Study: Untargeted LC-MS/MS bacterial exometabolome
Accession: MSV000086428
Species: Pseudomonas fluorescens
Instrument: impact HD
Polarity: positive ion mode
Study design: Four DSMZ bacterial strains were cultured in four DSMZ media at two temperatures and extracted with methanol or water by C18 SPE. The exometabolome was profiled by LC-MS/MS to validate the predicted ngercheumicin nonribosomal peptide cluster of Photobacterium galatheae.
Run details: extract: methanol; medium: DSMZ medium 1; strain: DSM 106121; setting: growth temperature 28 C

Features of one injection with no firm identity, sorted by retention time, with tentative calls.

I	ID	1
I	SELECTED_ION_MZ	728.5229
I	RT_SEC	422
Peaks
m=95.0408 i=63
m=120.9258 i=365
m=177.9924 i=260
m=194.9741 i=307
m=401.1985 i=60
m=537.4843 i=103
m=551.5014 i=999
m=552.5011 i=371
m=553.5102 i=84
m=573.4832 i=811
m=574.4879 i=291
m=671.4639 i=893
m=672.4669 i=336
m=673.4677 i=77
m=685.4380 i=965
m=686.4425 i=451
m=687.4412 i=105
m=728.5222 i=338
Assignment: Likely formula C38H76NO8P ([M+Na]+, ion C38H76NNaO8P+). This ion alone may not settle the call.

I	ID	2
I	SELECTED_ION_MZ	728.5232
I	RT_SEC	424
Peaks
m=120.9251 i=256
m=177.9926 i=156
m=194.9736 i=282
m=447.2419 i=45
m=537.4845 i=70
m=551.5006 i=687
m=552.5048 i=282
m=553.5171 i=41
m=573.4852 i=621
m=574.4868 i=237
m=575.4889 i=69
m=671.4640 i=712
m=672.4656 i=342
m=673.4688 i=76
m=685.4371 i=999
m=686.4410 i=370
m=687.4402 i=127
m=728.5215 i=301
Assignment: Likely formula C38H76NO8P ([M+Na]+, ion C38H76NNaO8P+). This ion alone may not settle the call.

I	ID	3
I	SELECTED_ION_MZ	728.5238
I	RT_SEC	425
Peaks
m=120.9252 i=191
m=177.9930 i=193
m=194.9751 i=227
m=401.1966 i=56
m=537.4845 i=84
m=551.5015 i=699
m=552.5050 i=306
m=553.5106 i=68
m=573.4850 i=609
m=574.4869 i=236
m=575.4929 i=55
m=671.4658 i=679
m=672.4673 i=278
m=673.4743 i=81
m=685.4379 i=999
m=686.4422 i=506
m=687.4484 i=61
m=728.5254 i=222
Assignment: Tentative composition C38H76NNaO8P+. This ion alone may not settle the call.

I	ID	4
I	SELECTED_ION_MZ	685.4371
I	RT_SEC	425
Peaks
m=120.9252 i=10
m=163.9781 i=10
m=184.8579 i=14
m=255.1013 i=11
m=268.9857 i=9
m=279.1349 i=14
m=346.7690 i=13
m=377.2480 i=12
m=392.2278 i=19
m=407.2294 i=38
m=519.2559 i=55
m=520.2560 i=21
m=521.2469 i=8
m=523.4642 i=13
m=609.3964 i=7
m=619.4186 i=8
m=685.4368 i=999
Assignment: Tentative composition C42H63NaO4P+. This ion alone may not settle the call.

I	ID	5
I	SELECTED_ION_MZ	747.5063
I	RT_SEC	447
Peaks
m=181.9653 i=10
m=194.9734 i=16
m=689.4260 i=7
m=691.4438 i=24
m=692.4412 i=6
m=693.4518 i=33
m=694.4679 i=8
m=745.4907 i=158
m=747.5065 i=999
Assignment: Mass differences fit C4H8 to 691.4438. Formula candidates: C41H72NaO10+ (score 0.10, explains 92%).

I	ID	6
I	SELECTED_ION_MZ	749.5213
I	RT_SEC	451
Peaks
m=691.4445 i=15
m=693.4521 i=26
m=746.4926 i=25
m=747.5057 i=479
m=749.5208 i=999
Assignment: Formula candidates: C41H74NaO10+ (score 0.17, explains 88%).

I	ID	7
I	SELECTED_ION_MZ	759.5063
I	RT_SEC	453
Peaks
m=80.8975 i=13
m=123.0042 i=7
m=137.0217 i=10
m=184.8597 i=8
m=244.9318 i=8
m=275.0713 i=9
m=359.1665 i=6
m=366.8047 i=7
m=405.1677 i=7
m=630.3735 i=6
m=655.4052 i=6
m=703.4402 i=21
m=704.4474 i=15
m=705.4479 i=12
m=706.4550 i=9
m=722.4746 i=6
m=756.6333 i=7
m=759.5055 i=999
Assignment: Mass differences fit C4H8 to 703.4402.

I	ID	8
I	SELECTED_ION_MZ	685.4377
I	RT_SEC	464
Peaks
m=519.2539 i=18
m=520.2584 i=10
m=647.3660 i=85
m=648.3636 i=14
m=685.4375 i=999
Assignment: Tentative composition C42H63NaO4P+. This ion alone may not settle the call.

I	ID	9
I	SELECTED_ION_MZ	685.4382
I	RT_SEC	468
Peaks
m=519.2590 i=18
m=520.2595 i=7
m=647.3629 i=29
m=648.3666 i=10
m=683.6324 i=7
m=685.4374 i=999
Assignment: Tentative composition C42H63NaO4P+. This ion alone may not settle the call.

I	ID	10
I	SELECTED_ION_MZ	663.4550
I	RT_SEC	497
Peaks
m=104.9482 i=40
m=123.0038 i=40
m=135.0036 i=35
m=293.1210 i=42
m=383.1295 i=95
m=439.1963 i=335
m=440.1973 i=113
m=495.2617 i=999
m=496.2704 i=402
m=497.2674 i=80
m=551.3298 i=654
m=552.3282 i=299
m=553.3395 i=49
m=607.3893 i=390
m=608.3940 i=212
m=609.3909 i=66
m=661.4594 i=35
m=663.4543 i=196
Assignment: Mass differences fit C4H8 to 607.3893. Likely Tris(2,4-di-tert-butylphenyl)phosphate, CC(C)(C)c1ccc(OP(=O)(Oc2ccc(C(C)(C)C)cc2C(C)(C)C)Oc2ccc(C(C)(C)C)cc2C(C)(C)C)c(C(C)(C)C)c1 (C42H63O4P, [M+H]+).
Ranked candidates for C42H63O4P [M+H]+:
- Tris(2,4-di-tert-butylphenyl)phosphate, CC(C)(C)c1ccc(OP(=O)(Oc2ccc(C(C)(C)C)cc2C(C)(C)C)Oc2ccc(C(C)(C)C)cc2C(C)(C)C)c(C(C)(C)C)c1 0.83
- not listed 0.17

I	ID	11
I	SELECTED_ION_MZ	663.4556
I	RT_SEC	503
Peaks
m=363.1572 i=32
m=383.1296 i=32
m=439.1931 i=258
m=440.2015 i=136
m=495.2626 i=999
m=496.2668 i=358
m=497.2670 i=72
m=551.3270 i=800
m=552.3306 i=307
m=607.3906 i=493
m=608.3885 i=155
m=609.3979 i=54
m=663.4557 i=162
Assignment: Mass differences fit C4H8 to 607.3906. Likely Tris(2,4-di-tert-butylphenyl)phosphate, CC(C)(C)c1ccc(OP(=O)(Oc2ccc(C(C)(C)C)cc2C(C)(C)C)Oc2ccc(C(C)(C)C)cc2C(C)(C)C)c(C(C)(C)C)c1 (C42H63O4P, [M+H]+).
Ranked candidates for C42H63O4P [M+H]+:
- Tris(2,4-di-tert-butylphenyl)phosphate, CC(C)(C)c1ccc(OP(=O)(Oc2ccc(C(C)(C)C)cc2C(C)(C)C)Oc2ccc(C(C)(C)C)cc2C(C)(C)C)c(C(C)(C)C)c1 0.84
- not listed 0.16

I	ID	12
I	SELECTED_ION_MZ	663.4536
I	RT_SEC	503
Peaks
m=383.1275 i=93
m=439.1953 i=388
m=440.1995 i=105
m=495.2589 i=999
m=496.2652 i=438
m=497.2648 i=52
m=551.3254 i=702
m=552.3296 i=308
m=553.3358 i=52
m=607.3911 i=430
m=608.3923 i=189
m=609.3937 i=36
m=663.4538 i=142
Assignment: Mass differences fit C4H8 to 607.3911. Tentative composition C42H64O4P+. This ion alone may not settle the call. Much of the strong signal is not assigned to this ion.

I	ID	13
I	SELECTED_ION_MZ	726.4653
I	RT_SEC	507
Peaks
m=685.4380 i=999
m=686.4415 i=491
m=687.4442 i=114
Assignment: Formula candidates: C35H68NO14+ (score 0.09, explains 95%).

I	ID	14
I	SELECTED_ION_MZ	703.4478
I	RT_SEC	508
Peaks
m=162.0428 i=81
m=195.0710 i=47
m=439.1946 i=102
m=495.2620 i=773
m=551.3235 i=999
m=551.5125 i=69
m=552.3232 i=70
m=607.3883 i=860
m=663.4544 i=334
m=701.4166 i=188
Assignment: Tentative composition C42H65NaO5P+.

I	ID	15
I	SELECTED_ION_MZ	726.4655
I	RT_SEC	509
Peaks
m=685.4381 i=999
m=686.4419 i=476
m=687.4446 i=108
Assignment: Formula candidates: C35H68NO14+ (score 0.09, explains 95%).

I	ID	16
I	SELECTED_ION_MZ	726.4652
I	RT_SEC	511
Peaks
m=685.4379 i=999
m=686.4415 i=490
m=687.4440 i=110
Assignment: Formula candidates: C35H68NO14+ (score 0.09, explains 95%).

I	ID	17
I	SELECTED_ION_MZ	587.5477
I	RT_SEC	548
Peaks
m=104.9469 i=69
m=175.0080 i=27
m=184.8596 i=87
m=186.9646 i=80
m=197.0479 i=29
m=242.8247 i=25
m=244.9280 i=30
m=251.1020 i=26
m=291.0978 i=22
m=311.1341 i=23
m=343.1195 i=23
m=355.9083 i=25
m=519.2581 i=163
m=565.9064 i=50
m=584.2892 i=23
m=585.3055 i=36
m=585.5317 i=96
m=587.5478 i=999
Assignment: Reads as inorganic or metal-containing ion. This scan alone may not settle the call.

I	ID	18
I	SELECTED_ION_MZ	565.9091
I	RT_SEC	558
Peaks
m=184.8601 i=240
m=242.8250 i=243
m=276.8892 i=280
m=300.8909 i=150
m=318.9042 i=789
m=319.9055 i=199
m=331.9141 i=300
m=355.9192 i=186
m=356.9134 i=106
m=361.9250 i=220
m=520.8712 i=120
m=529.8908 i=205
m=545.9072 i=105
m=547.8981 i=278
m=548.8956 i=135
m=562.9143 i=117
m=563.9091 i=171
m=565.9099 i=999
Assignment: Reads as inorganic or metal-containing ion.

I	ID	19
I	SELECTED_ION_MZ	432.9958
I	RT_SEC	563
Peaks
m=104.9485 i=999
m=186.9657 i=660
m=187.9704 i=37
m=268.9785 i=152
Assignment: Reads as inorganic or metal-containing ion.

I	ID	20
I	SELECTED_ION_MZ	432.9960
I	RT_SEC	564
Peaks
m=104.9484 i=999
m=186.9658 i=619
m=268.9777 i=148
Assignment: Reads as inorganic or metal-containing ion.

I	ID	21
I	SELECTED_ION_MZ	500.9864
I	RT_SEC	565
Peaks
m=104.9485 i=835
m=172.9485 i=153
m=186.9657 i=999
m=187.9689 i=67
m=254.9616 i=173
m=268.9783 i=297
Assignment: Reads as inorganic or metal-containing ion.

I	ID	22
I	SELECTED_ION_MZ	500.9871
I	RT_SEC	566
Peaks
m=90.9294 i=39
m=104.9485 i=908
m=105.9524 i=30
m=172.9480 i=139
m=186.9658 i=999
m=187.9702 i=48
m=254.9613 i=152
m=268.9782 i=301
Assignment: Reads as inorganic or metal-containing ion.

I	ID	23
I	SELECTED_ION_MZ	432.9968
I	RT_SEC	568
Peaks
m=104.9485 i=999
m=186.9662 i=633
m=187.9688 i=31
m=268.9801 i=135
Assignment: Reads as inorganic or metal-containing ion.

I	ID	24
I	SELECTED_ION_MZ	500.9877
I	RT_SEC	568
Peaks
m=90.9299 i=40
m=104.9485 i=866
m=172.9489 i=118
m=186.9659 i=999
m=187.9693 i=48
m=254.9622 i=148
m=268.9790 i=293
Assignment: Reads as inorganic or metal-containing ion.

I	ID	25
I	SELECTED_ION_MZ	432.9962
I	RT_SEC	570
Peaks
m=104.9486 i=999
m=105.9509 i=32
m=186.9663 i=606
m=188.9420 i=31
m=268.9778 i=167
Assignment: Reads as inorganic or metal-containing ion.
